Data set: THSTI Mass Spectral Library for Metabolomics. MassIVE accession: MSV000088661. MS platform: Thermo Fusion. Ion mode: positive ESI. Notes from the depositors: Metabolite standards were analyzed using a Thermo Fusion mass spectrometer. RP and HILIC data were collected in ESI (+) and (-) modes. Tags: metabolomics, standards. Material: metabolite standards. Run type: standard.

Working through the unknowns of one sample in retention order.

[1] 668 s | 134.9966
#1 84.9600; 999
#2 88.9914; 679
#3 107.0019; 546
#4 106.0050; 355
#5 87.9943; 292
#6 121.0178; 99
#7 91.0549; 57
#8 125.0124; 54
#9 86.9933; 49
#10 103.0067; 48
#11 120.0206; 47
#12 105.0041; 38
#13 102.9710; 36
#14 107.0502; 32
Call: Likely calcium adduct ion: CaC2H7O4+. (p = 0.92)

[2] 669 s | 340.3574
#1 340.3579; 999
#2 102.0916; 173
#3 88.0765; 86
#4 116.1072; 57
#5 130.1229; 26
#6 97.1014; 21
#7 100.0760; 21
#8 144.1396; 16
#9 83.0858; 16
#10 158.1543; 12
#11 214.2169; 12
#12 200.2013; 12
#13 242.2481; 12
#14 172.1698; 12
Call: [M+H]+ of C22H45NO; a weak lead is Docosanamide, CCCCCCCCCCCCCCCCCCCCCC(N)=O or something close to it. Likely class: Fatty Acyls. (p = 0.67).
Peak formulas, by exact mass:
  340.3579 precursor
  242.2481 C15H32NO+ (loss of C7H14)
  214.2169 C13H28NO+
  200.2013 C12H26NO+
  172.1698 C10H22NO+
  158.1543 C9H20NO+
  144.1396 C8H18NO+
  130.1229 C7H16NO+
  116.1072 C6H14NO+
  102.0916 C5H12NO+
  100.0760 C5H10NO+
  97.1014 C7H13+
  88.0765 C4H10NO+
  83.0858 C6H11+
Candidates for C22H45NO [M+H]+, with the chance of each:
  Docosanamide, CCCCCCCCCCCCCCCCCCCCCC(N)=O: 67%
  other: 33%

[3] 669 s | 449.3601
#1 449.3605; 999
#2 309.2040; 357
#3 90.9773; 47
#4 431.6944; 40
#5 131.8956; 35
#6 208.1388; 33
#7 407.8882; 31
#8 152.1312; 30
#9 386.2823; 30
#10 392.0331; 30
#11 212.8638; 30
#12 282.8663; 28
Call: C26H50NaO4+; most likely C26H50O4 as [M+Na]+. No structure assigned. This scan alone may not settle the call. (p = 0.91).
Peak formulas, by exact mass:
  449.3605 precursor
  309.2040 C16H30NaO4+
Candidates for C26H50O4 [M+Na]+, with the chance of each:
  bis(8-methylnonyl) hexanedioate, CC(C)CCCCCCCOC(=O)CCCCC(=O)OCCCCCCCC(C)C: 12%
  didecyl hexanedioate, CCCCCCCCCCOC(=O)CCCCC(=O)OCCCCCCCCCC: 4%
  bis(2-propylheptyl) hexanedioate, CCCCCC(CCC)COC(=O)CCCCC(=O)OCC(CCC)CCCCC: 3%
  other: 81%

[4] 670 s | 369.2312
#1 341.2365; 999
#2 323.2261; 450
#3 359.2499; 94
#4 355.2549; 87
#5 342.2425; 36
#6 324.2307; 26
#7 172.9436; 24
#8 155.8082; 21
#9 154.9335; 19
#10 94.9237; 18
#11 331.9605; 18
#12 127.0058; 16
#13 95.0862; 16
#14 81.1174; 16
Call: Precursor loses CO to 341.2365, CH2O2 to 323.2261. No confident formula. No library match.

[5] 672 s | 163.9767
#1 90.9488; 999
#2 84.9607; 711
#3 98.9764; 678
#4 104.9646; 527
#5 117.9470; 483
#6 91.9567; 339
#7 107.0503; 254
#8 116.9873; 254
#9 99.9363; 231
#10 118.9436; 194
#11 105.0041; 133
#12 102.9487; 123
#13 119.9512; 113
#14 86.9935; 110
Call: Likely inorganic or metal-containing ion. (p = 0.80)

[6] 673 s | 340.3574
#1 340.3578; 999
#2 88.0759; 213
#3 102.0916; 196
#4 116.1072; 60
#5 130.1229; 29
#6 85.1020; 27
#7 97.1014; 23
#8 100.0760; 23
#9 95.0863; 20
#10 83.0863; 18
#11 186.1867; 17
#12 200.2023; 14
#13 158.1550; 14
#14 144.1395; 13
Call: [M+H]+ of C22H45NO; a weak lead is Docosanamide, CCCCCCCCCCCCCCCCCCCCCC(N)=O or something close to it. Likely class: Fatty Acyls. (p = 0.68).
Peak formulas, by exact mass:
  340.3578 precursor
  200.2023 C12H26NO+
  158.1550 C9H20NO+
  144.1395 C8H18NO+
  130.1229 C7H16NO+
  116.1072 C6H14NO+
  102.0916 C5H12NO+
  100.0760 C5H10NO+
  97.1014 C7H13+
  95.0863 C7H11+
  88.0759 C4H10NO+
  85.1020 C6H13+
  83.0863 C6H11+
Candidates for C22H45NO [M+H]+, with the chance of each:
  Docosanamide, CCCCCCCCCCCCCCCCCCCCCC(N)=O: 68%
  other: 32%

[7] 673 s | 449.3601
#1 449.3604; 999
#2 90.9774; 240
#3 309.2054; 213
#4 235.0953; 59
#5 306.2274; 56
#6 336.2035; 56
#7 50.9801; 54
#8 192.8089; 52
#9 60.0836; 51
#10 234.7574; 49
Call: The ion is C26H50NaO4+. This scan alone may not settle the call.

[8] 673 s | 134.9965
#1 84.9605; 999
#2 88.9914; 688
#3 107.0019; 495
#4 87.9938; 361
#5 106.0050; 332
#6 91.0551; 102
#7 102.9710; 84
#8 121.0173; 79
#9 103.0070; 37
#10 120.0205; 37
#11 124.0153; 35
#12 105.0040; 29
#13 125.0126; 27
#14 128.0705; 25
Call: Likely calcium adduct ion: CaC2H7O4+. (p = 0.92)

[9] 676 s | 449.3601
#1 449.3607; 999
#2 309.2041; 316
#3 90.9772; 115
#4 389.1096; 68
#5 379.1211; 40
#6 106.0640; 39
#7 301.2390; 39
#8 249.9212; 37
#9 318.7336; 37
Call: C26H50NaO4+; most likely C26H50O4 as [M+Na]+. No structure assigned. This scan alone may not settle the call. (p = 0.90).
Peak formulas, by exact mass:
  449.3607 precursor
  309.2041 C16H30NaO4+
  301.2390 C17H33O4+
Candidates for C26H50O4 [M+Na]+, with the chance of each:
  bis(8-methylnonyl) hexanedioate, CC(C)CCCCCCCOC(=O)CCCCC(=O)OCCCCCCCC(C)C: 9%
  didecyl hexanedioate, CCCCCCCCCCOC(=O)CCCCC(=O)OCCCCCCCCCC: 4%
  bis(2-propylheptyl) hexanedioate, CCCCCC(CCC)COC(=O)CCCCC(=O)OCC(CCC)CCCCC: 3%
  other: 84%

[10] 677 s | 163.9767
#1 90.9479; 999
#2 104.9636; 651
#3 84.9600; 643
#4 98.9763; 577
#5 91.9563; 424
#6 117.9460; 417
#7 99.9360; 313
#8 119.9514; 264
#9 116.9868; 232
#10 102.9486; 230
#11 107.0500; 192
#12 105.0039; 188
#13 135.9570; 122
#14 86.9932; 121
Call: Likely inorganic or metal-containing ion. (p = 0.80)

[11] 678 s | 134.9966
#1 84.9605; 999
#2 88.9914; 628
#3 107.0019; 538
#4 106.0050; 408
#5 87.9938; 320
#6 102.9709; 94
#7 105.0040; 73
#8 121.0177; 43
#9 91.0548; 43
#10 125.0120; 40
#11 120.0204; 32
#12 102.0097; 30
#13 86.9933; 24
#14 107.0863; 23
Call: Likely calcium adduct ion: CaC2H7O4+. (p = 0.92)

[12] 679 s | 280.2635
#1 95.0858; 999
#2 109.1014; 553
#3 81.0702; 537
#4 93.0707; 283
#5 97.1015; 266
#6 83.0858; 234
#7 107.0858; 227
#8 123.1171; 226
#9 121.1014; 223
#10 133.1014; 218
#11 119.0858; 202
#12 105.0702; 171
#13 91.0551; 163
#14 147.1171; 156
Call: Tentatively the lipid FA 18:2 amide (C18H33NO, [M+H]+). (p = 0.64).
Peak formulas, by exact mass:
  147.1171 C11H15+
  133.1014 C10H13+
  123.1171 C9H15+
  121.1014 C9H13+
  119.0858 C9H11+
  109.1014 C8H13+
  107.0858 C8H11+
  105.0702 C8H9+
  97.1015 C7H13+
  95.0858 C7H11+
  93.0707 C7H9+
  91.0551 C7H7+
  83.0858 C6H11+
  81.0702 C6H9+

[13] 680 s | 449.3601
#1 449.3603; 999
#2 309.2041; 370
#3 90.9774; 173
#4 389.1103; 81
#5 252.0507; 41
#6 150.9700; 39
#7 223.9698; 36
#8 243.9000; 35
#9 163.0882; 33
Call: C26H50NaO4+; most likely C26H50O4 as [M+Na]+. No structure assigned. Likely class: Fatty Acyls. This scan alone may not settle the call. (p = 0.92).
Peak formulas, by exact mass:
  449.3603 precursor
  309.2041 C16H30NaO4+
Candidates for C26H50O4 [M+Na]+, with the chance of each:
  bis(8-methylnonyl) hexanedioate, CC(C)CCCCCCCOC(=O)CCCCC(=O)OCCCCCCCC(C)C: 22%
  bis(2-propylheptyl) hexanedioate, CCCCCC(CCC)COC(=O)CCCCC(=O)OCC(CCC)CCCCC: 12%
  bis(2-ethyloctyl) hexanedioate, CCCCCCC(CC)COC(=O)CCCCC(=O)OCC(CC)CCCCCC: 4%
  bis(5-methyl-2-propan-2-ylhexyl) hexanedioate, CC(C)CCC(COC(=O)CCCCC(=O)OCC(CCC(C)C)C(C)C)C(C)C: 4%
  other: 58%

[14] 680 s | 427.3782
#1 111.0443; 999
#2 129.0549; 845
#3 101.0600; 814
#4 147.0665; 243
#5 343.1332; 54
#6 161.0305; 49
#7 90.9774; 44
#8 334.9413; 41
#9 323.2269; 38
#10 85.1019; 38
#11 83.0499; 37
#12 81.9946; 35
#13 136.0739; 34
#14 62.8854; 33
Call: C26H51O4+; most likely C26H50O4 as [M+H]+. No structure assigned. Likely class: Fatty Acyls. (p = 0.98).
Peak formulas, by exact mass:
  147.0665 C6H11O4+
  129.0549 C6H9O3+
  111.0443 C6H7O2+
  101.0600 C5H9O2+
Candidates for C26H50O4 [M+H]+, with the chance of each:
  bis(8-methylnonyl) hexanedioate, CC(C)CCCCCCCOC(=O)CCCCC(=O)OCCCCCCCC(C)C: 21%
  didecyl hexanedioate, CCCCCCCCCCOC(=O)CCCCC(=O)OCCCCCCCCCC: 8%
  bis(5-methyl-2-propan-2-ylhexyl) hexanedioate, CC(C)CCC(COC(=O)CCCCC(=O)OCC(CCC(C)C)C(C)C)C(C)C: 3%
  other: 68%

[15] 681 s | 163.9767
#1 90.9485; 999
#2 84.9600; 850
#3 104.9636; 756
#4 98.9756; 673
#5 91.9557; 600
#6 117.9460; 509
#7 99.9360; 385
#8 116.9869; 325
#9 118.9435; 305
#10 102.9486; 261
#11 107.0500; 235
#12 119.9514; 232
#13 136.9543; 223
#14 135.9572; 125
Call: Likely inorganic or metal-containing ion. (p = 0.80)

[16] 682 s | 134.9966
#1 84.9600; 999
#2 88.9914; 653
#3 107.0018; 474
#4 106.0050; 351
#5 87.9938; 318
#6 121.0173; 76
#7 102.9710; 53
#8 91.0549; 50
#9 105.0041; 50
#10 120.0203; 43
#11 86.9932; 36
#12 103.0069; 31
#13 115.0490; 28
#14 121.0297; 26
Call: Likely calcium adduct ion: CaC2H7O4+. (p = 0.92)

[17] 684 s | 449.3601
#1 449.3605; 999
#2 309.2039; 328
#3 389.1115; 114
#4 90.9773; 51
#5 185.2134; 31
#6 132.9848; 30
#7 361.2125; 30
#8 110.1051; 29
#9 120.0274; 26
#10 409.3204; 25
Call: C26H50NaO4+; most likely C26H50O4 as [M+Na]+. No structure assigned. Likely class: Fatty Acyls. This scan alone may not settle the call. (p = 0.92).
Peak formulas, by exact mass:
  449.3605 precursor
  309.2039 C16H30NaO4+
Candidates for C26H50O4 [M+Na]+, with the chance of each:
  bis(8-methylnonyl) hexanedioate, CC(C)CCCCCCCOC(=O)CCCCC(=O)OCCCCCCCC(C)C: 22%
  bis(2-propylheptyl) hexanedioate, CCCCCC(CCC)COC(=O)CCCCC(=O)OCC(CCC)CCCCC: 12%
  bis(2-ethyloctyl) hexanedioate, CCCCCCC(CC)COC(=O)CCCCC(=O)OCC(CC)CCCCCC: 4%
  bis(5-methyl-2-propan-2-ylhexyl) hexanedioate, CC(C)CCC(COC(=O)CCCCC(=O)OCC(CCC(C)C)C(C)C)C(C)C: 4%
  other: 58%

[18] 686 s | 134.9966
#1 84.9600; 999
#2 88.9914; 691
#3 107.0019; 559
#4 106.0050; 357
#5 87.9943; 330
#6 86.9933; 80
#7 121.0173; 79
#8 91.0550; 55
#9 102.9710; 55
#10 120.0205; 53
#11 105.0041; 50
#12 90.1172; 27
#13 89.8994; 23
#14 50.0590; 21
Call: Likely calcium adduct ion: CaC2H7O4+. (p = 0.92)

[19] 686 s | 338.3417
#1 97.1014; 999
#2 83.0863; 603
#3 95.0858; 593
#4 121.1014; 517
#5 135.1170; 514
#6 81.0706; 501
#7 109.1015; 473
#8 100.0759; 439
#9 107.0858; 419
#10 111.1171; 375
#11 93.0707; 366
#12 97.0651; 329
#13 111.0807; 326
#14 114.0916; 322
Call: C22H44NO+; most likely C22H43NO as [M+H]+. No structure assigned. Likely class: Fatty Acyls. (p = 0.97).
Peak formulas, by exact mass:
  135.1170 C10H15+
  121.1014 C9H13+
  114.0916 C6H12NO+
  111.1171 C8H15+
  111.0807 C7H11O+
  109.1015 C8H13+
  107.0858 C8H11+
  100.0759 C5H10NO+
  97.1014 C7H13+
  97.0651 C6H9O+
  95.0858 C7H11+
  93.0707 C7H9+
  83.0863 C6H11+
  81.0706 C6H9+

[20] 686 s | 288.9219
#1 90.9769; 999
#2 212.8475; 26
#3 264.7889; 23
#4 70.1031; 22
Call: Likely inorganic or metal-containing ion. (p = 0.65)

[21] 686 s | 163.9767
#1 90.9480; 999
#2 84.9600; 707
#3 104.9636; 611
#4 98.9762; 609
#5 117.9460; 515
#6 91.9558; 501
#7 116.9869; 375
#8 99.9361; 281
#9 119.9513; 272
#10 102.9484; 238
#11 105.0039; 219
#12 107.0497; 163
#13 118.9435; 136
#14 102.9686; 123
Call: Likely inorganic or metal-containing ion. (p = 0.80)

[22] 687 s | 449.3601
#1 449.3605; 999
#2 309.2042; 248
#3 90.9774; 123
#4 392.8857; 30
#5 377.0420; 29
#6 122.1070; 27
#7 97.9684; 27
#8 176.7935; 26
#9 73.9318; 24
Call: C26H50NaO4+; most likely C26H50O4 as [M+Na]+. No structure assigned. This scan alone may not settle the call. (p = 0.90).
Peak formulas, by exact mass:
  449.3605 precursor
  309.2042 C16H30NaO4+
Candidates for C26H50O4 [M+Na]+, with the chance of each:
  bis(8-methylnonyl) hexanedioate, CC(C)CCCCCCCOC(=O)CCCCC(=O)OCCCCCCCC(C)C: 8%
  didecyl hexanedioate, CCCCCCCCCCOC(=O)CCCCC(=O)OCCCCCCCCCC: 4%
  bis(2-propylheptyl) hexanedioate, CCCCCC(CCC)COC(=O)CCCCC(=O)OCC(CCC)CCCCC: 3%
  other: 85%

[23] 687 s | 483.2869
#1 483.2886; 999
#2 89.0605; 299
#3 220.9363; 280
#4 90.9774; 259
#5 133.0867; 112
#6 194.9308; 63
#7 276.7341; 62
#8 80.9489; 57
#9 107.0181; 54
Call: By mass alone: 133.0867 C6H13O3+, 89.0605 C4H9O2+. Commonly read as 133.0867 (polyethylene glycol unit), 89.0605 (polyethylene glycol unit), though other structures fit. No confident formula. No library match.

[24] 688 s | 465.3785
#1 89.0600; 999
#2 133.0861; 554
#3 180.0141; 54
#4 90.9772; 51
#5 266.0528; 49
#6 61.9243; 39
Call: Best ion formula, uncertain: C25H53O7+. (p = 0.78).
Candidates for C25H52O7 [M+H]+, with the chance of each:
  CCCCCCCCCCCCCOCCOCCOCCOCCOCCOCCO: 20%
  CCCCCCCOCCOCCOCCOCCOCCOCCOCCCCCC: 3%
  other: 77%

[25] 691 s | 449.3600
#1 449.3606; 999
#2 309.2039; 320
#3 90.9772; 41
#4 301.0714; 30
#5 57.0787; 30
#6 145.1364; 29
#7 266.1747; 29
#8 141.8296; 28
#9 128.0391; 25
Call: C26H50NaO4+; most likely C26H50O4 as [M+Na]+. No structure assigned. This scan alone may not settle the call. (p = 0.91).
Peak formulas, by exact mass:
  449.3606 precursor
  309.2039 C16H30NaO4+
Candidates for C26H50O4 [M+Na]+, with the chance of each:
  bis(8-methylnonyl) hexanedioate, CC(C)CCCCCCCOC(=O)CCCCC(=O)OCCCCCCCC(C)C: 12%
  didecyl hexanedioate, CCCCCCCCCCOC(=O)CCCCC(=O)OCCCCCCCCCC: 4%
  bis(2-propylheptyl) hexanedioate, CCCCCC(CCC)COC(=O)CCCCC(=O)OCC(CCC)CCCCC: 3%
  other: 81%

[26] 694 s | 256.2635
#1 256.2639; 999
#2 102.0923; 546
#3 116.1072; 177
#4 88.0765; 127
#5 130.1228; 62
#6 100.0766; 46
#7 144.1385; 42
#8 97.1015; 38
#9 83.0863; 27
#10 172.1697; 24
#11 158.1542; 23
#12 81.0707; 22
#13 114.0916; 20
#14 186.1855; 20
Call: C16H34NO+; most likely C16H33NO as [M+H]+. No structure assigned. Likely class: Fatty Acyls. (p = 0.98).
Peak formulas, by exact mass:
  256.2639 precursor
  172.1697 C10H22NO+ (loss of C6H12)
  158.1542 C9H20NO+ (loss of C7H14)
  144.1385 C8H18NO+
  130.1228 C7H16NO+
  116.1072 C6H14NO+
  102.0923 C5H12NO+
  100.0766 C5H10NO+
  97.1015 C7H13+
  88.0765 C4H10NO+
  83.0863 C6H11+
  81.0707 C6H9+
Candidates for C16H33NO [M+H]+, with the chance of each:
  Palmitamide, CCCCCCCCCCCCCCCC(N)=O: 10%
  N,N-dimethyltetradecanamide, CCCCCCCCCCCCCC(=O)N(C)C: 5%
  N-methylpentadecanamide, CCCCCCCCCCCCCCC(=O)NC: 4%
  other: 81%

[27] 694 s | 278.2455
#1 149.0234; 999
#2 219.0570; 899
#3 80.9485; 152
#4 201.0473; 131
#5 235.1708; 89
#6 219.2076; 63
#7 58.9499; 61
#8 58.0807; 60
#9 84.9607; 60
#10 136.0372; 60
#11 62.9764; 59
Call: The ion is C16H33NNaO+. Another ion of the same compound would help confirm this. Much of the strong signal is not assigned to this ion.

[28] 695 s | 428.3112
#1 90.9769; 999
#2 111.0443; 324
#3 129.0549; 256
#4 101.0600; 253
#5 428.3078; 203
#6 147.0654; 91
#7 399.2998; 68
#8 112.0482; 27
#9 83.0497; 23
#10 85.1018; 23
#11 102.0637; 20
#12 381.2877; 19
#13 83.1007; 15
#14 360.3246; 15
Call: By mass alone: 147.0654 C6H11O4+, 129.0549 C6H9O3+, 111.0443 C6H7O2+, 101.0600 C5H9O2+. No confident formula. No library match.

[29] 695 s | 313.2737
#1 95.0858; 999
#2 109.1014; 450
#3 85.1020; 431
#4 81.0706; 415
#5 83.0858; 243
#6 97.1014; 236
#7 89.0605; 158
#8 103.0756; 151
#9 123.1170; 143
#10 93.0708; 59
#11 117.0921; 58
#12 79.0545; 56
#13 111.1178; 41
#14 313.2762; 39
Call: Likely the lipid MG 16:0 (C19H38O4, [M+H-H2O]+). (p = 0.71).
Peak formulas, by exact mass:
  313.2762 precursor
  123.1170 C9H15+
  117.0921 C6H13O2+
  111.1178 C8H15+
  109.1014 C8H13+
  103.0756 C5H11O2+
  97.1014 C7H13+
  95.0858 C7H11+
  93.0708 C7H9+
  85.1020 C6H13+
  83.0858 C6H11+
  81.0706 C6H9+
  79.0545 C6H7+
